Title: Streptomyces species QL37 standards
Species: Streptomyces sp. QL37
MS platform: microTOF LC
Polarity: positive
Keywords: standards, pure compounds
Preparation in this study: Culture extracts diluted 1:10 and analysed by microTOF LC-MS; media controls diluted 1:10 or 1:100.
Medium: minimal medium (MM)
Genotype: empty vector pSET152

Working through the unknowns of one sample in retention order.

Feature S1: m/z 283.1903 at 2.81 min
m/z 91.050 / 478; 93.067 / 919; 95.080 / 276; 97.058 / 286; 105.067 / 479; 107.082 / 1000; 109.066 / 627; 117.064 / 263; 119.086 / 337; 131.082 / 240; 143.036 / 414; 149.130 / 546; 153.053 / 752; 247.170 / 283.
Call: Peaks explained: 247.170 C16H23O2+, 153.053 C8H9O3+, 119.086 C9H11+, 109.066 C7H9O+. Likely formula C16H26O4 ([M+H]+, ion C16H27O4+). Much of the strong signal is not assigned to this ion.

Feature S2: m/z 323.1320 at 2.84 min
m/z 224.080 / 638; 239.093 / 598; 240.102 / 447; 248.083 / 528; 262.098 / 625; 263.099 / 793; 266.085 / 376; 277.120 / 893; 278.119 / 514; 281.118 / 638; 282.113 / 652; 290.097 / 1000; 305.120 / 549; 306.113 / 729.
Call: Best ion formula, uncertain: C20H19O4+. This scan alone may not settle the call. Much of the strong signal is not assigned to this ion.

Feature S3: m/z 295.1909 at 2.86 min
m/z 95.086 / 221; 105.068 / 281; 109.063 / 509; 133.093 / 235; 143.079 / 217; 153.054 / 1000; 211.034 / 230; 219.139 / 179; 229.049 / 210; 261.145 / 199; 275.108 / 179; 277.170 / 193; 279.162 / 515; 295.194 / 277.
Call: Fragments: 279.162 C16H23O4+, 219.139 C14H19O2+, 153.054 C8H9O3+, 95.086 C7H11+. Best ion formula, uncertain: C17H27O4+.

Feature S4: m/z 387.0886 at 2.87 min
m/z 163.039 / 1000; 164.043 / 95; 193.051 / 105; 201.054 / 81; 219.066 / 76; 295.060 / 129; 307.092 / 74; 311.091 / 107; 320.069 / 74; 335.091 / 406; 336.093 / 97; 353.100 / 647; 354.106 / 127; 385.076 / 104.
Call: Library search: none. Tentative formulas, best first: C18H20NaO6S+, score 0.22; C15H19N2O8S+, score 0.16. Mass differences fit H2S to 353.100.

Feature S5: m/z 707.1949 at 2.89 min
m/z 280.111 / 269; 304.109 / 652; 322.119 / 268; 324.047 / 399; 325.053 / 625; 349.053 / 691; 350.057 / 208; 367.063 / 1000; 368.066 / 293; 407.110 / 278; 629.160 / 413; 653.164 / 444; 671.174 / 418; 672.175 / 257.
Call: Tentatively Thioangucycline C, COc1cccc2c1C(=O)c1c(Sc3cc4c(c5c3C(O)c3c(OC)cccc3C5O)C(=O)CC(C)(O)C4)cc3c(c1C2=O)C(=O)CC(C)(O)C3 (C40H34O10S, [M+H]+). Confidence 0.57.
Possible structures for C40H34O10S [M+H]+ (probability): Thioangucycline C, COc1cccc2c1C(=O)c1c(Sc3cc4c(c5c3C(O)c3c(OC)cccc3C5O)C(=O)CC(C)(O)C4)cc3c(c1C2=O)C(=O)CC(C)(O)C3 0.57; something else 0.43

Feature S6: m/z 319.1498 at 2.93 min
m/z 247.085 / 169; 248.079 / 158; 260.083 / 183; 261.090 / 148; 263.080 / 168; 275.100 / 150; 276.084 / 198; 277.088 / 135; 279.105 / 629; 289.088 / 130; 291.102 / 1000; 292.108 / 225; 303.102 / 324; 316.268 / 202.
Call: Best ion formula, uncertain: C16H24NaO5+. Another ion of the same compound would help confirm this. Much of the strong signal is not assigned to this ion.

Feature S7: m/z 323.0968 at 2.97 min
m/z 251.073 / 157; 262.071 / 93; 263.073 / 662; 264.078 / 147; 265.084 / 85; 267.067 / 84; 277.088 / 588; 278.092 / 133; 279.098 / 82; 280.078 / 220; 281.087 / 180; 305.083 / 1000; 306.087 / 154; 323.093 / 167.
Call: Assigned ions: 305.083 C19H13O4+, 277.088 C18H13O3+, 263.073 C17H11O3+. Best ion formula, uncertain: C19H15O5+. Confidence 0.66.

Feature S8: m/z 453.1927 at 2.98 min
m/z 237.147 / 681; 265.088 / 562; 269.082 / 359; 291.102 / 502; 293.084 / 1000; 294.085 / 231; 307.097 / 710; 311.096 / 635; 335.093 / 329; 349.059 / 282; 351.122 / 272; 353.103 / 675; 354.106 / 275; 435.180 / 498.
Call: Fragments: 307.097 C19H15O4+, 293.084 C18H13O4+, 237.147 C14H21O3+. Best ion formula, uncertain: C26H29O7+. Confidence 0.83.
Possible structures for C26H28O7 [M+H]+ (probability): Pierreione B, COc1cc(-c2coc3cc4c(cc3c2=O)C=CC(C)(C)O4)ccc1OCC(O)C(C)(C)O 0.20; 14-methoxytajixanthone, C=C(C)C1COc2c(C)cc3oc4c(C(OC)C5OC5(C)C)ccc(O)c4c(=O)c3c2C1O 0.08; Aspergixanthone K, C=C(C)C(O)C(OC)c1ccc(O)c2c(=O)c3c4c(c(C)cc3oc12)OCC(C(=C)C)C4O 0.05; something else 0.67

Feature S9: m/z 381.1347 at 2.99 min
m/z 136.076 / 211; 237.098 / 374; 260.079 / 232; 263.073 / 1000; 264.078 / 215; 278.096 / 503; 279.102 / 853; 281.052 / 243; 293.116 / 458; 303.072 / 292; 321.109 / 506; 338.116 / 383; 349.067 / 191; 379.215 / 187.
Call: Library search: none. No confident formula. Mass differences fit C2H4O2 to 321.109.

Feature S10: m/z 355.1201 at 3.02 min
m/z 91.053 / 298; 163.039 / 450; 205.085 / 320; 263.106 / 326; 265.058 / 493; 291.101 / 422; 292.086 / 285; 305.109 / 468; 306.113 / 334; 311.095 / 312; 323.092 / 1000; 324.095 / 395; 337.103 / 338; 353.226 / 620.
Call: Fragments: 323.092 C19H15O5+, 163.039 C9H7O3+. Best ion formula, uncertain: C20H19O6+. Confidence 0.86.
Possible structures for C20H18O6 [M+H]+ (probability): 3-Hydroxyterphenyllin, COc1cc(-c2ccc(O)cc2)c(OC)c(O)c1-c1ccc(O)c(O)c1 0.09; COc1cccc2c1C(O)C13C=CC4=C(C(=O)CC(C)(O)C4)C1(O3)C2=O 0.03; something else 0.88

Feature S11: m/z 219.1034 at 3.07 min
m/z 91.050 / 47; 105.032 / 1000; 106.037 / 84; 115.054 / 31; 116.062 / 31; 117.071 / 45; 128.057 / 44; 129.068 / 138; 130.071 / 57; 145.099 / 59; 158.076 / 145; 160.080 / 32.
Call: Assigned ions: 117.071 C9H9+, 105.032 C7H5O+. Likely formula C13H14O3 ([M+H]+, ion C13H15O3+). Confidence 0.81.

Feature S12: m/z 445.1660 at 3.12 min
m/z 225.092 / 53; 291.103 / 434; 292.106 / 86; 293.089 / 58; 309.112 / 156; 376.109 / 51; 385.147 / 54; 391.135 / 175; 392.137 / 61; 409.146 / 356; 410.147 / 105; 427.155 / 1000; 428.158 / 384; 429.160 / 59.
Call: Main product ions: 427.155 C27H23O5+, 409.146 C27H21O4+, 391.135 C27H19O3+, 291.103 C19H15O3+. Best ion formula, uncertain: C27H25O6+. Confidence 0.78.

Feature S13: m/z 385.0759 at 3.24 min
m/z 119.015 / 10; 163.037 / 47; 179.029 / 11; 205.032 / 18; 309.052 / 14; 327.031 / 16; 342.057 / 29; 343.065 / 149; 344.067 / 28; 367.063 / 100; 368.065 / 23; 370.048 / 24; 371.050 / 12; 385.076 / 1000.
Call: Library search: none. No confident formula. Mass differences fit H2O to 367.063, C2H2O to 343.065.

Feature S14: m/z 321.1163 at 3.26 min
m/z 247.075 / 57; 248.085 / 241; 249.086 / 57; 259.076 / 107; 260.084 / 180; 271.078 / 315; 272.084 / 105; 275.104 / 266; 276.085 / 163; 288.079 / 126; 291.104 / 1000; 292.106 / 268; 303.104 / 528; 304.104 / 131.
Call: Assigned ions: 303.104 C20H15O3+, 291.104 C19H15O3+, 275.104 C19H15O2+, 271.078 C19H11O2+, 259.076 C18H11O2+, 247.075 C17H11O2+. Likely formula C20H16O4 ([M+H]+, ion C20H17O4+). Confidence 0.73.

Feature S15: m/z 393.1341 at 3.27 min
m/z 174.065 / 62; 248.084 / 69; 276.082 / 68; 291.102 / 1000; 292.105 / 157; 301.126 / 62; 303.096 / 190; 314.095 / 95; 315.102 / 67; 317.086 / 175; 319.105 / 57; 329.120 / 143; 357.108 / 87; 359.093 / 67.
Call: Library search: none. Tentative formulas, best first: C15H25N2O8S+, score 0.13.

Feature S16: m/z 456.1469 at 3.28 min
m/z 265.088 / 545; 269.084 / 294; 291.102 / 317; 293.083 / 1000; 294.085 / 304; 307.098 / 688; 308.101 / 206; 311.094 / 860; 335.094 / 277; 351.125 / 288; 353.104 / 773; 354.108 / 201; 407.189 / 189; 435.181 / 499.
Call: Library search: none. Tentative formulas, best first: C27H22NO6+, score 0.08.

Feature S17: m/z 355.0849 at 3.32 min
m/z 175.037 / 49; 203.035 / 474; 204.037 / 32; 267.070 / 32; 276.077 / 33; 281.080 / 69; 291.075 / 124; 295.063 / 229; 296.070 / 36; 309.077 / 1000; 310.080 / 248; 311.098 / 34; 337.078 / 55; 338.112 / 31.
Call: Fragment formulas: 309.077 C18H13O5+, 203.035 C11H7O4+. Likely formula C19H14O7 ([M+H]+, ion C19H15O7+). Confidence 0.78.

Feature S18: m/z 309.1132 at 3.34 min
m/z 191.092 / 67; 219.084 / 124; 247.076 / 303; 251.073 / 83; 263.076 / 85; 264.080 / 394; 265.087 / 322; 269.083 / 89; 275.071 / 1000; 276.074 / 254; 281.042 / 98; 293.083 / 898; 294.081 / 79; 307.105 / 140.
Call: Fragment formulas: 293.083 C18H13O4+, 275.071 C18H11O3+, 265.087 C17H13O3+. Likely formula C19H16O4 ([M+H]+, ion C19H17O4+). Confidence 0.83.
Possible structures for C19H16O4 [M+H]+ (probability): 2-[(E)-2-(3,4-dimethoxyphenyl)ethenyl]chromen-4-one, COc1ccc(C=Cc2cc(=O)c3ccccc3o2)cc1OC 0.31; 6,7'-dimethoxy-3,3'-spirobi[indene]-5,5'-diol, COc1cc2c(cc1O)C1(C=C2)C=Cc2c(OC)cc(O)cc21 0.08; 12-methoxy-2,2-dimethylpyrano[2,3-b]xanthen-11-one, COc1c2c(cc3oc4ccccc4c(=O)c13)C=CC(C)(C)O2 0.03; something else 0.58

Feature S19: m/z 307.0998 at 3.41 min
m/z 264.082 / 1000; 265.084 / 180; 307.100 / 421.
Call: Best ion formula, uncertain: C19H15O4+. May be an in-source fragment. Much of the strong signal is not assigned to this ion.

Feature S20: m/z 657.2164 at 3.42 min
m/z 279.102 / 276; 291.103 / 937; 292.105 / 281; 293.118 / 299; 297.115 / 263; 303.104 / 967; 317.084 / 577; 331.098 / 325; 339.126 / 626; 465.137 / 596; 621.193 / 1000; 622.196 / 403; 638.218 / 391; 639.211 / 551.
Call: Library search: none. Tentative formulas, best first: C31H38NaO14+, score 0.16. Mass differences fit 2 H2O to 621.193.

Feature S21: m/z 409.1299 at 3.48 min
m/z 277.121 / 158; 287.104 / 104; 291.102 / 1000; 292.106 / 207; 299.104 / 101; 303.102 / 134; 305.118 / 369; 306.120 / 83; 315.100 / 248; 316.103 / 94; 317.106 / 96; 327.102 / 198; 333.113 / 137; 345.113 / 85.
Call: Fragments: 327.102 C22H15O3+, 315.100 C21H15O3+, 305.118 C20H17O3+, 291.102 C19H15O3+. Likely formula C23H20O7 ([M+H]+, ion C23H21O7+). Confidence 0.80.

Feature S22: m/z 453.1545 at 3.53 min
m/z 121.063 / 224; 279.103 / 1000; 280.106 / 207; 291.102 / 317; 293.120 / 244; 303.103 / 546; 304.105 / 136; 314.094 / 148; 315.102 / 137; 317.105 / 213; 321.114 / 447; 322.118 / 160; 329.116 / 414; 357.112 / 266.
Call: Main product ions: 357.112 C23H17O4+, 329.116 C22H17O3+, 321.114 C20H17O4+, 303.103 C20H15O3+, 291.102 C19H15O3+, 279.103 C18H15O3+. Best ion formula, uncertain: C25H25O8+. Confidence 0.83.

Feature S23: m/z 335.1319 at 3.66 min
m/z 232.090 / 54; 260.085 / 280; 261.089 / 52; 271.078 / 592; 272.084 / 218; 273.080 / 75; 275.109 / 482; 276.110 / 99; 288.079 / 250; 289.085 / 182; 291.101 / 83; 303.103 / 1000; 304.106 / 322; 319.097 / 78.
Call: Main product ions: 303.103 C20H15O3+, 275.109 C19H15O2+, 271.078 C19H11O2+. Likely formula C21H18O4 ([M+H]+, ion C21H19O4+). Confidence 0.78.

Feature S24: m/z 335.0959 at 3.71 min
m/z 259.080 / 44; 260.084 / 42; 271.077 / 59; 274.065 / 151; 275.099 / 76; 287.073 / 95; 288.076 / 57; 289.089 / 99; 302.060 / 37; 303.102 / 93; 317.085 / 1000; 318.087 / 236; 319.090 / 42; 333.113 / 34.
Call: Reads as iron adduct ion (FeC16H23O4+). Confidence 0.63.

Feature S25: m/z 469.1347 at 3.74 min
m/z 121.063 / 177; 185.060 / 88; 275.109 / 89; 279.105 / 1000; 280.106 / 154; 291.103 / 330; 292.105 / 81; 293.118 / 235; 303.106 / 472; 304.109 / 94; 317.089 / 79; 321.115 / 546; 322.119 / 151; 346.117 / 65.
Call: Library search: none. Tentative formulas, best first: C19H26NaO12+, score 0.12.

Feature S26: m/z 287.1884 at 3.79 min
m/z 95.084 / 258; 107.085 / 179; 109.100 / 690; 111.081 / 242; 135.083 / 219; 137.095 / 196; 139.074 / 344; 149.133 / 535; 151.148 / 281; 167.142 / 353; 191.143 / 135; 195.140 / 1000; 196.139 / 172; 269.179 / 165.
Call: Peaks explained: 195.140 C12H19O2+, 109.100 C8H13+. Best ion formula, uncertain: C15H27O5+. Confidence 0.57.

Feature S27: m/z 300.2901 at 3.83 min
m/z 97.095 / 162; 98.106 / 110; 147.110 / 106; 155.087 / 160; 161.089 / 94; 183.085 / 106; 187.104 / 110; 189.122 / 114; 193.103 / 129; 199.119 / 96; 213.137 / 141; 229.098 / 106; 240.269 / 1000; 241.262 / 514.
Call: Best ion formula, uncertain: C18H38NO2+. Much of the strong signal is not assigned to this ion.

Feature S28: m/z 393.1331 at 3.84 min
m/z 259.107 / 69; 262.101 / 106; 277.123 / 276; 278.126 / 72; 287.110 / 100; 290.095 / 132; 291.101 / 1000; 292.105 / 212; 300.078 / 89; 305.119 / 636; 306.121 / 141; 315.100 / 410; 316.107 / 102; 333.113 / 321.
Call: Fragment formulas: 305.119 C20H17O3+, 291.101 C19H15O3+. Best ion formula, uncertain: C23H21O6+. Confidence 0.77.

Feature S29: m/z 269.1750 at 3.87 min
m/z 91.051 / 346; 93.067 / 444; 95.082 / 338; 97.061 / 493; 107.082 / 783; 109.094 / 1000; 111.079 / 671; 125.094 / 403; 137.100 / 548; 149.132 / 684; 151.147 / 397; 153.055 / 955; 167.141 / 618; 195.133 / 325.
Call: Fragment formulas: 153.055 C8H9O3+, 149.132 C11H17+, 111.079 C7H11O+. Best ion formula, uncertain: C15H25O4+. Much of the strong signal is not assigned to this ion.
